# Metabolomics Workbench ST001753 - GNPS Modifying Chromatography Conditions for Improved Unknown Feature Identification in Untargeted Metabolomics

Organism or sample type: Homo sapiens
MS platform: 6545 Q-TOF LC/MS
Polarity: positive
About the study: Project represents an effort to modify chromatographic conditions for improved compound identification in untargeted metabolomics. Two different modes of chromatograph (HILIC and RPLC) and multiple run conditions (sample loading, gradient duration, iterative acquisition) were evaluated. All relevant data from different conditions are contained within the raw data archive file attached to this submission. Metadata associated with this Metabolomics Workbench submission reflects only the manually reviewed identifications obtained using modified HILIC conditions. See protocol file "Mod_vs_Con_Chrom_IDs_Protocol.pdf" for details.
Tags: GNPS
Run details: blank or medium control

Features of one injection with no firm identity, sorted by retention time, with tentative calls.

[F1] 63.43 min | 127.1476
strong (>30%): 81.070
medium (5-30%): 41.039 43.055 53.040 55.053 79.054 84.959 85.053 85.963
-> Tentative composition C9H19+. This spectrum alone may not be enough to confirm it. Some main peaks are unassigned, so the spectrum may be mixed.

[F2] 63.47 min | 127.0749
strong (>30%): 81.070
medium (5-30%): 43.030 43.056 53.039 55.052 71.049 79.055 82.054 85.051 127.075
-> Likely formula C7H10O2 ([M+H]+, ion C7H11O2+).
Peak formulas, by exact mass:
- 53.039 C4H5+ (loss of C3H6O2)
- 71.049 C4H7O+ (loss of C3H4O)
- 79.055 C6H7+ (loss of CH4O2)
- 81.070 C6H9+ (loss of CH2O2)
- 127.075 C7H11O2+ (precursor)

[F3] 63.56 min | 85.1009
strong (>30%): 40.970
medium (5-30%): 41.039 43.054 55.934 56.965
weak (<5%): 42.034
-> Ion formula C6H13+; adduct and structure open. Some main peaks are unassigned, so the spectrum may be mixed.

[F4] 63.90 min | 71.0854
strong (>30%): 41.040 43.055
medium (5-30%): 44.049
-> Ion formula C5H11+; adduct and structure open.
Peak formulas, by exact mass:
- 41.040 C3H5+ (loss of C2H6)
- 43.055 C3H7+ (loss of C2H4)

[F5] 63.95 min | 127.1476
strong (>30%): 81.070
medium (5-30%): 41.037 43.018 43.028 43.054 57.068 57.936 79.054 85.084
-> Tentative composition C9H19+. This spectrum alone may not be enough to confirm it. Some main peaks are unassigned, so the spectrum may be mixed.

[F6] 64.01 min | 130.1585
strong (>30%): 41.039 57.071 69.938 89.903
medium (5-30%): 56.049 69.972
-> Ion formula C8H20N+; adduct and structure open.

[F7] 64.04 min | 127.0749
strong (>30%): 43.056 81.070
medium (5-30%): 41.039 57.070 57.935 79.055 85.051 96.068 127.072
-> Likely formula C7H10O2 ([M+H]+, ion C7H11O2+).
Peak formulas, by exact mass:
- 41.039 C3H5+ (loss of C4H6O2)
- 57.070 C4H9+ (loss of C3H2O2)
- 79.055 C6H7+ (loss of CH4O2)
- 81.070 C6H9+ (loss of CH2O2)

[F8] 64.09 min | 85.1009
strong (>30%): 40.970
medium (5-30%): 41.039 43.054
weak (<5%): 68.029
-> Ion formula C6H13+; adduct and structure open. Some main peaks are unassigned, so the spectrum may be mixed.

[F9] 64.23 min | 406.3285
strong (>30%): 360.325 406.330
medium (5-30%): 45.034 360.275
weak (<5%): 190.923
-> Precursor loses CH2O2 to 360.325. Fragments with one fitting formula: 45.034 C2H5O+. Candidate ion formulas, none certain: C25H44NO3+ (score 0.45, explains 57%). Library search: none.

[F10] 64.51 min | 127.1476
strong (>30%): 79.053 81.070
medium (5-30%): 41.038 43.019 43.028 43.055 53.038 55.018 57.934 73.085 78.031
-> Ion formula C9H19+; adduct and structure open. Some main peaks are unassigned, so the spectrum may be mixed.

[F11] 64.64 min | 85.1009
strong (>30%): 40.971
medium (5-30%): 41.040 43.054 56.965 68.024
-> Ion formula C6H13+; adduct and structure open. Some main peaks are unassigned, so the spectrum may be mixed.

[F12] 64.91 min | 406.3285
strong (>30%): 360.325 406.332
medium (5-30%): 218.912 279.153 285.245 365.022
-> Likely formula C23H45NO3 ([M+Na]+, ion C23H45NNaO3+). This ion alone may not settle the call.
Peak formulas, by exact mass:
- 360.325 C22H43NNaO+ (loss of CH2O2)
- 406.332 C23H45NNaO3+ (precursor)

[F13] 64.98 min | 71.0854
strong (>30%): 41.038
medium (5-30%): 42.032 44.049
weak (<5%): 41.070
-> Ion formula C5H11+; adduct and structure open.
Peak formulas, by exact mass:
- 41.038 C3H5+ (loss of C2H6)

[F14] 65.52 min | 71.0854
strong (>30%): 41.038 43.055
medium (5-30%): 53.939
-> Ion formula C5H11+; adduct and structure open.
Peak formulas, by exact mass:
- 41.038 C3H5+ (loss of C2H6)
- 43.055 C3H7+ (loss of C2H4)

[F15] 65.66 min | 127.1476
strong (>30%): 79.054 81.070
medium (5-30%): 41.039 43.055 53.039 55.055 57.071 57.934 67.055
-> Ion formula C9H19+; adduct and structure open. Some main peaks are unassigned, so the spectrum may be mixed.

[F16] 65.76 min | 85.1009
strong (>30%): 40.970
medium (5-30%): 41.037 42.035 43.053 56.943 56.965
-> Tentative composition C6H13+. May be an in-source fragment. Some main peaks are unassigned, so the spectrum may be mixed.

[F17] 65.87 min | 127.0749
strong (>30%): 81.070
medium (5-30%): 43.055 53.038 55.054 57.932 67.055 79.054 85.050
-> Likely formula C7H10O2 ([M+H]+, ion C7H11O2+).
Peak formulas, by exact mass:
- 43.055 C3H7+ (loss of C4H4O2)
- 53.038 C4H5+ (loss of C3H6O2)
- 55.054 C4H7+ (loss of C3H4O2)
- 67.055 C5H7+ (loss of C2H4O2)
- 79.054 C6H7+ (loss of CH4O2)
- 81.070 C6H9+ (loss of CH2O2)

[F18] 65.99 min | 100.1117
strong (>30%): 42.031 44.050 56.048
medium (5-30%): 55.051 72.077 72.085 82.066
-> Ion formula C6H14N+; adduct and structure open. This scan alone may not settle the call.

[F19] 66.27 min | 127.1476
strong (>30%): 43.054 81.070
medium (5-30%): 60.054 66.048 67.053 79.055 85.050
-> Tentative composition C9H19+. This spectrum alone may not be enough to confirm it. Some main peaks are unassigned, so the spectrum may be mixed.

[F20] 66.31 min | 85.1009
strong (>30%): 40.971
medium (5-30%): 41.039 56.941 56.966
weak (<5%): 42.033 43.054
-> Ion formula C6H13+; adduct and structure open. Some main peaks are unassigned, so the spectrum may be mixed.

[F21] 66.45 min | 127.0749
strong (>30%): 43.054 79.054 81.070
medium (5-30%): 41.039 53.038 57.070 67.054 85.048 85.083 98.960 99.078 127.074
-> Likely formula C7H10O2 ([M+H]+, ion C7H11O2+).
Peak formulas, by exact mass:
- 41.039 C3H5+ (loss of C4H6O2)
- 43.054 C3H7+ (loss of C4H4O2)
- 53.038 C4H5+ (loss of C3H6O2)
- 57.070 C4H9+ (loss of C3H2O2)
- 67.054 C5H7+ (loss of C2H4O2)
- 79.054 C6H7+ (loss of CH4O2)
- 81.070 C6H9+ (loss of CH2O2)

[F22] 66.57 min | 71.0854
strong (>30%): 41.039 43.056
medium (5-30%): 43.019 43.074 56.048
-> Ion formula C5H11+; adduct and structure open. May be an in-source fragment.
Peak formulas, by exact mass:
- 41.039 C3H5+ (loss of C2H6)

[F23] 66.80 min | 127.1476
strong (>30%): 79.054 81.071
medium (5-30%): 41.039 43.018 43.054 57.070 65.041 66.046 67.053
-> Ion formula C9H19+; adduct and structure open. Some main peaks are unassigned, so the spectrum may be mixed.

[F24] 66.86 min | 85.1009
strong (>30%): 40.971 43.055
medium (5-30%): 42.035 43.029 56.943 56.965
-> Ion formula C6H13+; adduct and structure open. Some main peaks are unassigned, so the spectrum may be mixed.

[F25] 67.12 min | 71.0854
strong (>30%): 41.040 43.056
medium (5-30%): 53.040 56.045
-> Ion formula C5H11+; adduct and structure open. This scan alone may not settle the call. Some main peaks are unassigned, so the spectrum may be mixed.

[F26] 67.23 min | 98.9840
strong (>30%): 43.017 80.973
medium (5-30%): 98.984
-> Precursor loses H2O to 80.973. No confident formula. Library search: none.

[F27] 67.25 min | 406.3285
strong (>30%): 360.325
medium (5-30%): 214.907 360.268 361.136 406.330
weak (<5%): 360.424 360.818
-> Precursor loses CH2O2 to 360.325. Candidate ion formulas, none certain: C25H44NO3+ (score 0.44, explains 50%). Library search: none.

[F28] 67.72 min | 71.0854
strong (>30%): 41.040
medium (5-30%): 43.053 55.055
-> Ion formula C5H11+; adduct and structure open. May be an in-source fragment.

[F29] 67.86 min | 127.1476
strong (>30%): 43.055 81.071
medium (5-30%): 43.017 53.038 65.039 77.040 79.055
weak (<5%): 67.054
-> Ion formula C9H19+; adduct and structure open. Some main peaks are unassigned, so the spectrum may be mixed.
